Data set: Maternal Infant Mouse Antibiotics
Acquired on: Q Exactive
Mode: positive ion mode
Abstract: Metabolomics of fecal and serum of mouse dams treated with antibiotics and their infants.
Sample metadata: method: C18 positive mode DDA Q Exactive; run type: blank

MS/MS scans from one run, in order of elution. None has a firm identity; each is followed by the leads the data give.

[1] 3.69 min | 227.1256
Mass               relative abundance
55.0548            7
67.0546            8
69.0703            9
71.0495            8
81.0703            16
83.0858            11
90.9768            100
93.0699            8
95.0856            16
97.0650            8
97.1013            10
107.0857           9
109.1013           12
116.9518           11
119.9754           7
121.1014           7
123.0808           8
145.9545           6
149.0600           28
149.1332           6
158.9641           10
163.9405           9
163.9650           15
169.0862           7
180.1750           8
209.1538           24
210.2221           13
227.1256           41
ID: Ion formula probably C10H20NaO4+. This spectrum alone may not be enough to confirm it. Some main peaks are unassigned, so the spectrum may be mixed.

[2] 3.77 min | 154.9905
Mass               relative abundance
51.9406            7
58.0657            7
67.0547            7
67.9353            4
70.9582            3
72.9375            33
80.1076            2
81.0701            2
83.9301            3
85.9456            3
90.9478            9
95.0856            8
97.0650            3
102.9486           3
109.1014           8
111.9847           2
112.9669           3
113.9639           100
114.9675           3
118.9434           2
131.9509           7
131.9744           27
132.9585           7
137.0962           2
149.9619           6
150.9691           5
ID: Likely inorganic or metal-containing ion.

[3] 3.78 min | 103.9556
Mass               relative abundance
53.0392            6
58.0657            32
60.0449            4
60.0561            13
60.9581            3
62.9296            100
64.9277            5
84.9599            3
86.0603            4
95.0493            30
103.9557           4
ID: No formula scored well. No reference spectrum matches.

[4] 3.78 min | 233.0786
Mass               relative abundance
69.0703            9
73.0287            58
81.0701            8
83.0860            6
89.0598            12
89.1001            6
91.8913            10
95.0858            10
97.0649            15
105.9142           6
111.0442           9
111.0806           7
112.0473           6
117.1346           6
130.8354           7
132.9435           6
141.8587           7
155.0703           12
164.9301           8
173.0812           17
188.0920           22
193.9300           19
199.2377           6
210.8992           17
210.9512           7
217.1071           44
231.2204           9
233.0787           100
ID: Ion formula C11H14NaO4+; adduct and structure open. This ion alone may not settle the call.

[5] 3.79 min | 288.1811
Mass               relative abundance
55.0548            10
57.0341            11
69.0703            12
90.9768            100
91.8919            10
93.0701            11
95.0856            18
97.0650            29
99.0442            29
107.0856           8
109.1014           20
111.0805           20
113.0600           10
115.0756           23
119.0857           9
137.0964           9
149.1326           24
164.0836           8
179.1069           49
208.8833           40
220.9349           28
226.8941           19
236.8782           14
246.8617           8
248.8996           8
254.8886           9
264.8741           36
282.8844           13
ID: Fragments: 179.1069 C11H15O2+, 97.0650 C6H9O+. Ion formula probably C14H26NO5+.

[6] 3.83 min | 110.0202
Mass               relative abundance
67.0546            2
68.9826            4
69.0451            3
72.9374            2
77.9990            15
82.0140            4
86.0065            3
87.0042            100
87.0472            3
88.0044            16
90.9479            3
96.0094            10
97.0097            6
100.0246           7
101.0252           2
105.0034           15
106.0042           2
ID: Probably not a sample metabolite as such: magnesium adduct ion, MgC2H4N3O+.

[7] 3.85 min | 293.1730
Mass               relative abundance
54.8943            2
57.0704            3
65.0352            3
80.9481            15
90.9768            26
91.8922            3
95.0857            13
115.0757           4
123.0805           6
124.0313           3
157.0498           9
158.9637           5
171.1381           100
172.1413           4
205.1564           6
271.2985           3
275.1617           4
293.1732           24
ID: Ion formula probably C15H26NaO4+. This spectrum alone may not be enough to confirm it.

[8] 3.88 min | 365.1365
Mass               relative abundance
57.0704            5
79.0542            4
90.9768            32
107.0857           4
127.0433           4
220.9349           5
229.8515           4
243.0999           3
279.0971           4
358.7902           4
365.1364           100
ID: Ion formula probably C20H22NaO5+. This ion alone may not settle the call.

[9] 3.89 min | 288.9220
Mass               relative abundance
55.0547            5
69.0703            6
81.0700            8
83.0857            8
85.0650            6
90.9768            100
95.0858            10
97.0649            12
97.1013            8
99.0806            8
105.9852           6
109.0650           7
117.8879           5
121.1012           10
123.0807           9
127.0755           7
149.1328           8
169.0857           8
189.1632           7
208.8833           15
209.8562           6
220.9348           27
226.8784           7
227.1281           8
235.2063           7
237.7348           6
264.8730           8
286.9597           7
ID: Likely inorganic or metal-containing ion. This scan alone may not settle the call.

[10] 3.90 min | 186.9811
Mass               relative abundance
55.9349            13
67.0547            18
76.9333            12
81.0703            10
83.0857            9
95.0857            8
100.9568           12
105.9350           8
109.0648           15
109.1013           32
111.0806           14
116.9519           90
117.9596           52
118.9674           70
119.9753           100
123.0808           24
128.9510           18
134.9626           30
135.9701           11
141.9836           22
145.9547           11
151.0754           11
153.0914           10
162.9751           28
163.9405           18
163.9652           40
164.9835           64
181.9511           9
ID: Likely inorganic or metal-containing ion.

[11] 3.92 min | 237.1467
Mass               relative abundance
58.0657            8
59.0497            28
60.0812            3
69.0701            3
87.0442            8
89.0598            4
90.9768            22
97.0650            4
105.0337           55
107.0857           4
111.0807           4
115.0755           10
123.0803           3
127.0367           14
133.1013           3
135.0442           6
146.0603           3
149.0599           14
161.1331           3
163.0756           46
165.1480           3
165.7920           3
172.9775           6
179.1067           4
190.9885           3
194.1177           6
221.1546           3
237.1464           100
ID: Ion formula C12H22NaO3+; adduct and structure open. This ion alone may not settle the call.

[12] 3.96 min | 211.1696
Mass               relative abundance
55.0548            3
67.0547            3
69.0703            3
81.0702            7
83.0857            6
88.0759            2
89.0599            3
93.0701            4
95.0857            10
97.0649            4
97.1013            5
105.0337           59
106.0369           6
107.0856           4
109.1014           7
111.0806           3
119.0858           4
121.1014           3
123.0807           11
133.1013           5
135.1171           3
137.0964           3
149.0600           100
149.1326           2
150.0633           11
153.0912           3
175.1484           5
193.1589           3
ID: Ion formula C13H23O2+; adduct and structure open. This scan alone may not settle the call. Some main peaks are unassigned, so the spectrum may be mixed.

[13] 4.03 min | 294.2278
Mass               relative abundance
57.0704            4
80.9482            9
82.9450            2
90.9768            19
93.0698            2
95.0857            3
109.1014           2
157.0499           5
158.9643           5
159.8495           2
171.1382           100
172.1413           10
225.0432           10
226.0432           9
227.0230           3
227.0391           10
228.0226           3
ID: C14H32NO5+; most likely C14H28O5 as [M+NH4]+. No structure assigned. Some main peaks are unassigned, so the spectrum may be mixed.

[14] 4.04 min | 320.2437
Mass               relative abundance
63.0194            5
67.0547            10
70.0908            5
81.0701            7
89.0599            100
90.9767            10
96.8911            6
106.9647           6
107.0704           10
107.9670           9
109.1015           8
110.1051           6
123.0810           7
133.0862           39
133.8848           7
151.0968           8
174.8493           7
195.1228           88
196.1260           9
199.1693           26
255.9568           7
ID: C16H34NO5+; most likely C16H30O5 as [M+NH4]+. No structure assigned.
Candidates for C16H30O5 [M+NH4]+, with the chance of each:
  2-[2-[2-(2-octa-2,7-dienoxyethoxy)ethoxy]ethoxy]ethanol, C=CCCCC=CCOCCOCCOCCOCCO, p=0.17
  OCCOCCOCCOCCOC1CCC=CCCC1 (in silico), p=0.04
  other, p=0.79

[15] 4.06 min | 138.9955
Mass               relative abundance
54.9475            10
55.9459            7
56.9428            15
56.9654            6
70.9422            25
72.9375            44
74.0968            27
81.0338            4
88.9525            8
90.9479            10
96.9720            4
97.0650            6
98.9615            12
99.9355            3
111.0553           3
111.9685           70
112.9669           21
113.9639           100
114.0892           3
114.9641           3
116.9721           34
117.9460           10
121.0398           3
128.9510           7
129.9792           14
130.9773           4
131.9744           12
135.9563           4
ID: Likely inorganic or metal-containing ion.
